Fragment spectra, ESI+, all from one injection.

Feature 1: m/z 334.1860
Masse 97.065 Int. 100 [C6H9O+] / Masse 109.065 Int. 77 [C7H9O+] / Masse 169.086 Int. 49 [C9H13O3+] / Masse 115.076 Int. 38 [C6H11O2+] / Masse 101.060 Int. 34 [C5H9O2+] /
Masse 71.050 Int. 26 [C4H7O+] / Masse 81.071 Int. 26 [C6H9+] / Masse 123.081 Int. 23 [C8H11O+] / Masse 69.071 Int. 17 [C5H9+] / Masse 184.034 Int. 17 /
Masse 59.050 Int. 16 [C3H7O+] / Masse 111.045 Int. 13 [C6H7O2+] / Masse 187.097 Int. 12 [C9H15O4+] / Masse 111.081 Int. 10 [C7H11O+] / Masse 55.055 Int. 10 [C4H7+] /
Masse 155.107 Int. 10 [C9H15O2+] / Masse 95.086 Int. 9 [C7H11+] / Masse 99.081 Int. 9 [C6H11O+] / Masse 127.076 Int. 9 [C7H11O2+] / Masse 113.060 Int. 8 [C6H9O2+] /
Masse 85.065 Int. 8 [C5H9O+] / Masse 274.093 Int. 8 / Masse 195.138 Int. 7 [C12H19O2+] / Masse 197.066 Int. 7 [C6H13O7+] / Masse 137.096 Int. 7 [C9H13O+] /
Masse 79.055 Int. 6 [C6H7+] / Masse 204.123 Int. 6 [C9H18NO4+] / Masse 121.101 Int. 5 [C9H13+]
Interpretation: Likely formula C15H24O7 ([M+NH4]+, ion C15H28NO7+). Retention 11.5 min.

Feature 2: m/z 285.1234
Masse 134.060 Int. 100 [C8H8NO+] / Masse 178.050 Int. 16 [C9H8NO3+] / Masse 149.084 Int. 12 [C9H11NO+•] / Masse 178.086 Int. 10 [C10H12NO2+] / Masse 152.071 Int. 7 [C8H10NO2+] /
Masse 285.124 Int. 6 [C16H17N2O3+ precursor] / Masse 135.064 Int. 5 / Masse 97.065 Int. 4 [C6H9O+] / Masse 120.081 Int. 3 / Masse 147.092 Int. 3 /
Masse 269.129 Int. 3 / Masse 164.071 Int. 2 / Masse 196.043 Int. 2 / Masse 113.060 Int. 2
Interpretation: Likely formula C16H16N2O3 ([M+H]+, ion C16H17N2O3+). Retention 10.5 min.
Chance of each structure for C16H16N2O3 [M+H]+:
0.16 [2-(methylamino)benzoyl] 2-(methylamino)benzoate, CNc1ccccc1C(=O)OC(=O)c1ccccc1NC
0.84 something else

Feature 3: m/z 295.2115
Masse 89.060 Int. 100 [C4H9O2+] / Masse 133.086 Int. 20 [C6H13O3+] / Masse 57.071 Int. 15 [C4H9+] / Masse 101.097 Int. 13 [C6H13O+] / Masse 55.055 Int. 7 [C4H7+] /
Masse 83.086 Int. 5 [C6H11+] / Masse 145.123 Int. 5 [C8H17O2+] / Masse 73.066 Int. 4 [C4H9O+] / Masse 90.064 Int. 2 / Masse 177.113 Int. 2
Interpretation: [M+H]+ of C14H30O6; a weak lead is 2-[2-[2-[2-(2-butoxyethoxy)ethoxy]ethoxy]ethoxy]ethanol, CCCCOCCOCCOCCOCCOCCO or something close to it. Likely class: Organooxygen compounds. Retention 11.2 min.
Chance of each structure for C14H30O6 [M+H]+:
0.48 2-[2-[2-[2-(2-butoxyethoxy)ethoxy]ethoxy]ethoxy]ethanol, CCCCOCCOCCOCCOCCOCCO
0.52 something else

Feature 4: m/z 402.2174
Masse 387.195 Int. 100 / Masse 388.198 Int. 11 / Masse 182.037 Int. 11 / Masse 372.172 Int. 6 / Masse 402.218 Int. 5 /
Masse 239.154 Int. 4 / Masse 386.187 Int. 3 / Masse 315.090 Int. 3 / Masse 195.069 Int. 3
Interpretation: Formula candidates: C25H28N3O2+ (70% of fragment height). If right, neutral C25H27N3O2, [M+H]+. Retention 13.6 min.

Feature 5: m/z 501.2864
Masse 380.198 Int. 100 [C22H26N3O3+] / Masse 162.092 Int. 44 [C10H12NO+] / Masse 295.145 Int. 21 / Masse 281.165 Int. 14 [C18H21N2O+] / Masse 381.201 Int. 13 /
Masse 414.219 Int. 12 [C26H28N3O2+] / Masse 175.123 Int. 3 / Masse 163.095 Int. 2 / Masse 296.147 Int. 2
Interpretation: Likely formula C30H36N4O3 ([M+H]+, ion C30H37N4O3+). Retention 8.8 min.

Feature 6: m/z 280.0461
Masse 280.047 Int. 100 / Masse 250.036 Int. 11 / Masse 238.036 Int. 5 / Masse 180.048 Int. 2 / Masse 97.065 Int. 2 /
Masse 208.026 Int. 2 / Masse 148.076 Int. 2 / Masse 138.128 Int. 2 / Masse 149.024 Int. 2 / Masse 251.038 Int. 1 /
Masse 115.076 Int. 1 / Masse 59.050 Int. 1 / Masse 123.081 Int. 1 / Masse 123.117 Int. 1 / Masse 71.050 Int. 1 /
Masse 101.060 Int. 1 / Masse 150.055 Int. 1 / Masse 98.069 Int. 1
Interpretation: Formula candidates: C12H10NO7+ (66% of fragment height). Mass differences fit CH2O to 250.036, C2H2O to 238.036. By mass alone: 71.050 C4H7O+, 59.050 C3H7O+. Retention 8.3 min.

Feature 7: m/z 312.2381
Masse 89.060 Int. 100 [C4H9O2+] / Masse 133.086 Int. 33 [C6H13O3+] / Masse 134.060 Int. 26 / Masse 101.097 Int. 14 [C6H13O+] / Masse 57.071 Int. 11 [C4H9+] /
Masse 145.123 Int. 10 [C8H17O2+] / Masse 72.045 Int. 9 / Masse 192.066 Int. 7 / Masse 55.055 Int. 6 [C4H7+] / Masse 240.066 Int. 5 /
Masse 83.086 Int. 5 [C6H11+] / Masse 73.066 Int. 4 [C4H9O+] / Masse 97.066 Int. 4 / Masse 205.098 Int. 4 / Masse 177.114 Int. 3 /
Masse 123.081 Int. 3 / Masse 268.060 Int. 3 / Masse 295.211 Int. 3 / Masse 267.113 Int. 3 / Masse 239.149 Int. 3 /
Masse 90.064 Int. 2 / Masse 189.149 Int. 2
Interpretation: [M+NH4]+ of C14H30O6; a weak lead is 2-[2-[2-[2-(2-butoxyethoxy)ethoxy]ethoxy]ethoxy]ethanol, CCCCOCCOCCOCCOCCOCCO or something close to it. Likely class: Organooxygen compounds. Retention 11.5 min.
Chance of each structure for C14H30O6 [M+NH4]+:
0.40 2-[2-[2-[2-(2-butoxyethoxy)ethoxy]ethoxy]ethoxy]ethanol, CCCCOCCOCCOCCOCCOCCO
0.60 something else

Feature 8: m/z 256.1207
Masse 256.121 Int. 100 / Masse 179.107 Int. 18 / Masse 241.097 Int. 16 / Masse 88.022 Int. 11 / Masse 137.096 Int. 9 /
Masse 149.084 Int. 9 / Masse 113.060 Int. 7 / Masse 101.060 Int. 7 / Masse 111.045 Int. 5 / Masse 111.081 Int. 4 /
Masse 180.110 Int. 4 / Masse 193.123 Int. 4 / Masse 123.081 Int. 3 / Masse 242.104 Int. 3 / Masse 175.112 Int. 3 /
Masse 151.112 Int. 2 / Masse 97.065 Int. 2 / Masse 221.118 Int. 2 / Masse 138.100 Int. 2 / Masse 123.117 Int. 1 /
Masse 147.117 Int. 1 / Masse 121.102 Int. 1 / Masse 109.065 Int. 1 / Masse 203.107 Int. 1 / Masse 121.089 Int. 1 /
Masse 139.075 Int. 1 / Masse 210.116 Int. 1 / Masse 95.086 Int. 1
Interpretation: By mass alone: 151.112 C10H15O+, 147.117 C11H15+, 137.096 C9H13O+, 123.117 C9H15+, 123.081 C8H11O+, 121.102 C9H13+, 111.081 C7H11O+, 109.065 C7H9O+, 97.065 C6H9O+, 95.086 C7H11+. Retention 10.1 min.

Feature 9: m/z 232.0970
Masse 204.066 Int. 100 [C11H10NO3+] / Masse 232.097 Int. 64 [C13H14NO3+ precursor] / Masse 160.076 Int. 12 [C10H10NO+] / Masse 99.045 Int. 8 [C5H7O2+] / Masse 132.081 Int. 7 [C9H10N+] /
Masse 97.065 Int. 7 [C6H9O+] / Masse 205.069 Int. 6 / Masse 123.081 Int. 5 [C8H11O+] / Masse 155.107 Int. 4 / Masse 188.071 Int. 3 /
Masse 109.102 Int. 3 / Masse 159.068 Int. 3 / Masse 158.060 Int. 2 / Masse 95.087 Int. 2
Interpretation: Likely formula C13H13NO3 ([M+H]+, ion C13H14NO3+). Retention 12.0 min.

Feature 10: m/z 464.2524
Masse 89.060 Int. 100 [C4H9O2+] / Masse 133.086 Int. 48 [C6H13O3+] / Masse 85.102 Int. 43 [C6H13+] / Masse 177.113 Int. 15 [C8H17O4+] / Masse 298.167 Int. 14 [C15H24NO5+] /
Masse 173.154 Int. 13 [C10H21O2+] / Masse 129.128 Int. 10 [C8H17O+] / Masse 298.131 Int. 9 / Masse 367.270 Int. 8 [C18H39O7+] / Masse 283.145 Int. 7 /
Masse 283.175 Int. 7 / Masse 166.087 Int. 6 [C9H12NO2+] / Masse 73.065 Int. 5 [C4H9O+] / Masse 69.071 Int. 4 [C5H9+] / Masse 217.180 Int. 4 [C12H25O3+] /
Masse 283.109 Int. 3 / Masse 117.091 Int. 3 / Masse 269.128 Int. 2 / Masse 134.089 Int. 2
Interpretation: [M+NH4]+ of C18H38O10S; a weak lead is CCCCCCOCCOCCOCCOCCOCCOCCOS(=O)(=O)O or something close to it. Likely class: Organic sulfuric acids and derivatives. Retention 14.4 min.
Chance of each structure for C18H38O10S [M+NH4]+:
0.39 CCCCCCOCCOCCOCCOCCOCCOCCOS(=O)(=O)O
0.61 something else

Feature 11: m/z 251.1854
Masse 89.060 Int. 100 [C4H9O2+] / Masse 167.994 Int. 82 / Masse 236.062 Int. 32 / Masse 133.086 Int. 17 [C6H13O3+] / Masse 101.097 Int. 13 [C6H13O+] /
Masse 57.071 Int. 13 [C4H9+] / Masse 178.050 Int. 10 / Masse 234.005 Int. 8 / Masse 55.055 Int. 8 [C4H7+] / Masse 123.081 Int. 7 [C8H11O+] /
Masse 85.029 Int. 6 [C4H5O2+] / Masse 151.966 Int. 5 / Masse 83.086 Int. 5 [C6H11+] / Masse 111.045 Int. 4 [C6H7O2+] / Masse 145.122 Int. 4 /
Masse 88.022 Int. 3 / Masse 237.065 Int. 3 / Masse 73.066 Int. 3 / Masse 107.071 Int. 2 / Masse 90.064 Int. 2 /
Masse 59.050 Int. 2 / Masse 191.107 Int. 2
Interpretation: [M+H]+ of C12H26O5; best candidate, uncertain: Tetraethyleneglycol monobutyl ether, CCCCOCCOCCOCCOCCO. Likely class: Organooxygen compounds. Retention 11.5 min.
Chance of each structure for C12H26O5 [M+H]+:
0.67 Tetraethyleneglycol monobutyl ether, CCCCOCCOCCOCCOCCO
0.33 something else

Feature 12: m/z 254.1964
Masse 89.060 Int. 100 [C4H9O2+] / Masse 148.076 Int. 76 / Masse 133.086 Int. 28 [C6H13O3+] / Masse 149.080 Int. 23 / Masse 131.107 Int. 23 [C7H15O2+] /
Masse 87.081 Int. 21 [C5H11O+] / Masse 179.107 Int. 19 / Masse 169.990 Int. 17 / Masse 88.076 Int. 14 / Masse 237.170 Int. 12 [C11H25O5+] /
Masse 137.096 Int. 12 [C9H13O+] / Masse 71.050 Int. 10 [C4H7O+] / Masse 123.081 Int. 8 [C8H11O+] / Masse 69.071 Int. 7 [C5H9+] / Masse 97.065 Int. 7 [C6H9O+] /
Masse 195.123 Int. 7 [C8H19O5+] / Masse 91.055 Int. 6 [C7H7+] / Masse 139.076 Int. 6 [C8H11O2+] / Masse 192.102 Int. 5 / Masse 101.060 Int. 5 [C5H9O2+] /
Masse 237.110 Int. 5 / Masse 73.066 Int. 4 [C4H9O+] / Masse 177.113 Int. 4 / Masse 95.086 Int. 4 / Masse 109.102 Int. 4 /
Masse 107.086 Int. 3 / Masse 142.159 Int. 3 / Masse 159.117 Int. 3
Interpretation: [M+NH4]+ of C11H24O5; a weak lead is 2-[2-[2-(2-propoxyethoxy)ethoxy]ethoxy]ethanol, CCCOCCOCCOCCOCCO or something close to it. Likely class: Organooxygen compounds. Retention 8.5 min.
Chance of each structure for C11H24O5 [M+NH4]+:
0.28 2-[2-[2-(2-propoxyethoxy)ethoxy]ethoxy]ethanol, CCCOCCOCCOCCOCCO
0.72 something else

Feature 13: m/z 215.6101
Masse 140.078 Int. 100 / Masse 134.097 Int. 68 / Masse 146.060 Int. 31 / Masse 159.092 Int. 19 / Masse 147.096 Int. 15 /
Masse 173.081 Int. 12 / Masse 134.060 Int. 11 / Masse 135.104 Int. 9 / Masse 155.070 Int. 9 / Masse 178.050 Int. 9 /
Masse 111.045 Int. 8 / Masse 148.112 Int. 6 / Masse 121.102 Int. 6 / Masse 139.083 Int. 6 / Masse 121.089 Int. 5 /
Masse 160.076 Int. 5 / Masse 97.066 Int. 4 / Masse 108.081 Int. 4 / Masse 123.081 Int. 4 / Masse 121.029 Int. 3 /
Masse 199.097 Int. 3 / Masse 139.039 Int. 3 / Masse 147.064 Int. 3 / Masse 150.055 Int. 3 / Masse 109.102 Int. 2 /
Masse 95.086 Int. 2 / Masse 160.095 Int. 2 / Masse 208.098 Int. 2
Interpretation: Unknown. Retention 9.6 min.

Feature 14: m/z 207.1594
Masse 89.060 Int. 100 [C4H9O2+] / Masse 57.071 Int. 23 [C4H9+] / Masse 71.050 Int. 21 [C4H7O+] / Masse 101.097 Int. 13 [C6H13O+] / Masse 55.055 Int. 10 [C4H7+] /
Masse 133.086 Int. 9 [C6H13O3+] / Masse 151.097 Int. 6 [C6H15O4+] / Masse 83.086 Int. 6 [C6H11+] / Masse 73.066 Int. 3 / Masse 133.102 Int. 3 /
Masse 59.050 Int. 2 / Masse 107.071 Int. 2 / Masse 88.022 Int. 2 / Masse 148.076 Int. 2 / Masse 145.123 Int. 2 /
Masse 113.060 Int. 2
Interpretation: [M+H]+ of C10H22O4; a weak lead is Triethylene glycol monobutyl ether, CCCCOCCOCCOCCO or something close to it. Likely class: Organooxygen compounds. Retention 11.7 min.
Chance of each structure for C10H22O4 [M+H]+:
0.36 Triethylene glycol monobutyl ether, CCCCOCCOCCOCCO
0.64 something else

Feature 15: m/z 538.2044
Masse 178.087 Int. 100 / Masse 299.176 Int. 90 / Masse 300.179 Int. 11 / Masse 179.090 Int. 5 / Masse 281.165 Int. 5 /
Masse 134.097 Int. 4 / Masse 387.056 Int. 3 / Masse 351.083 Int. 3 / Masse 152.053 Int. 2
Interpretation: Formula candidates: C25H36N3O6S2+ (97% of fragment height). Retention 10.0 min.

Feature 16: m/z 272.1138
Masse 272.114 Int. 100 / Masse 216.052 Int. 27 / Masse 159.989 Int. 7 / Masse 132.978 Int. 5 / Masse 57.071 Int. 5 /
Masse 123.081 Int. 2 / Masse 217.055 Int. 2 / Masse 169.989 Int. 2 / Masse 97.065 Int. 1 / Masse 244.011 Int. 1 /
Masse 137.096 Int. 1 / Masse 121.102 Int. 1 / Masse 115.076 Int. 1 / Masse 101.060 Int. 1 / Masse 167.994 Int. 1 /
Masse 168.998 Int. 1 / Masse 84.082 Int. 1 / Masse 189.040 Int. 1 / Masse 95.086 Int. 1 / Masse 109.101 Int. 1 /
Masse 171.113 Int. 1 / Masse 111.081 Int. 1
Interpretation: Formula candidates: C12H18NO6+ (75% of fragment height). Mass differences fit C4H8 to 216.052. By mass alone: 123.081 C8H11O+, 97.065 C6H9O+, 57.071 C4H9+. Retention 12.0 min.

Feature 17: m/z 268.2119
Masse 89.060 Int. 100 [C4H9O2+ (*CCOCCO)] / Masse 133.086 Int. 27 [C6H13O3+ (*CCOCCOCCO)] / Masse 101.097 Int. 14 [C6H13O+ (*CCOCCCC)] / Masse 145.123 Int. 13 [C8H17O2+ (*CCOCCOCCCC)] / Masse 195.123 Int. 9 [C8H19O5+ (*OCCOCCOCCOCCO)] /
Masse 57.071 Int. 8 [C4H9+ (*CCCC)] / Masse 251.186 Int. 8 [C12H27O5+] / Masse 55.055 Int. 6 [C4H7+] / Masse 177.112 Int. 4 / Masse 83.086 Int. 4 /
Masse 120.081 Int. 4 / Masse 107.071 Int. 3 / Masse 73.066 Int. 3 / Masse 151.097 Int. 3
Interpretation: Likely Tetraethyleneglycol monobutyl ether, CCCCOCCOCCOCCOCCO (C12H26O5, [M+NH4]+). Likely class: Organooxygen compounds. Retention 10.5 min.
Chance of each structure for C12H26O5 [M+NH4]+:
0.90 Tetraethyleneglycol monobutyl ether, CCCCOCCOCCOCCOCCO
0.10 something else

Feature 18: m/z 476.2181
Masse 178.087 Int. 100 [C10H12NO2+] / Masse 311.139 Int. 90 / Masse 325.155 Int. 20 / Masse 162.092 Int. 14 [C10H12NO+] / Masse 307.145 Int. 8 [C19H19N2O2+] /
Masse 312.143 Int. 6 / Masse 458.208 Int. 5 [C27H28N3O4+] / Masse 179.090 Int. 4 / Masse 178.052 Int. 2
Interpretation: Likely formula C27H29N3O5 ([M+H]+, ion C27H30N3O5+). Retention 9.4 min.

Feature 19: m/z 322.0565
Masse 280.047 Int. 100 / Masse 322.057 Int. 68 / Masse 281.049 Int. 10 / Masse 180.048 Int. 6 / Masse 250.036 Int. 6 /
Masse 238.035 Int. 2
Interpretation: Formula candidates: C14H12NO8+ (72% of fragment height). Mass differences fit C2H2O to 280.047. Retention 9.0 min.

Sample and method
Source given for the study: environmental samples
Method: hydroxyl derivatization
Project: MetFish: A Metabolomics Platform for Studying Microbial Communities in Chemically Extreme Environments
